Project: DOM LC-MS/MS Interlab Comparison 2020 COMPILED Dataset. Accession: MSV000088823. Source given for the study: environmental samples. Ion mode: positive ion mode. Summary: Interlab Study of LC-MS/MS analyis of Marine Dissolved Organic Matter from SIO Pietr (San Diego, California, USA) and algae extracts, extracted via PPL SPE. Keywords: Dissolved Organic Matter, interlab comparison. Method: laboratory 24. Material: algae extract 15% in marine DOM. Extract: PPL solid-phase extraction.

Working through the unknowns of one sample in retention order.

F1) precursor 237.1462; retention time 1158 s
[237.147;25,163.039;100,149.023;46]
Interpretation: Tentative composition C12H22NaO3+. This scan alone may not settle the call. Some main peaks are unassigned, so the spectrum may be mixed.

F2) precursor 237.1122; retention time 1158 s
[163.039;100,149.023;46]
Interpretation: Likely Butyl methyl phthalate, CCCCOC(=O)c1ccccc1C(=O)OC or a close isomer (C13H16O4, [M+H]+). Class: Benzene and substituted derivatives.
Fragment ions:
149.023 = C8H5O3+
163.039 = C9H7O3+
Chance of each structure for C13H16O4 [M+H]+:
Butyl methyl phthalate, CCCCOC(=O)c1ccccc1C(=O)OC 0.73
none of these 0.27

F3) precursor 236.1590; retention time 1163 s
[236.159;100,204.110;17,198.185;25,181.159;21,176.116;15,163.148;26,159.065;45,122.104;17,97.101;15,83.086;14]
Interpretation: Fragments with one fitting formula: 163.148 C12H19+. No formula scored well. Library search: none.
